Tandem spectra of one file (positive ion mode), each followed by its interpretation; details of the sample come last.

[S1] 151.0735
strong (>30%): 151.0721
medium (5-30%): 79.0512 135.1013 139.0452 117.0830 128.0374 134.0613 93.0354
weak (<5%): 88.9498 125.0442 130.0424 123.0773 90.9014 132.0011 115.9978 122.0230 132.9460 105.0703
Losses from the precursor: CO to 123.0773. Eluted at 14.4 min.

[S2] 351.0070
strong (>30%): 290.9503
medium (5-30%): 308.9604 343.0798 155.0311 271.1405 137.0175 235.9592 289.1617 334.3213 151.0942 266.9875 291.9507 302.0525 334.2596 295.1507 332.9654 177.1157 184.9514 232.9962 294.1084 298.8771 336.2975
Likely inorganic or metal-containing ion. A better scan would help confirm this. Eluted at 14.4 min.

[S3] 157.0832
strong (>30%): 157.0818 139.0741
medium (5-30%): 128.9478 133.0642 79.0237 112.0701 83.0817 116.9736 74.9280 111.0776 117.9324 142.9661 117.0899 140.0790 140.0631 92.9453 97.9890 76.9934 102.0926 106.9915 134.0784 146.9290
Losses from the precursor: CH2O2 to 111.0776, C2H2O3 to 83.0817. Eluted at 14.4 min.

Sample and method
Source given for the study: Sediment community
MS platform: maXis
Sample metadata: method: maXis; extract: ethyl acetate; material: sediment extract
Data set: Standards and Controls Relating to Belizean Sediment Metabolome Analysis
Keywords: Sediment metabolome
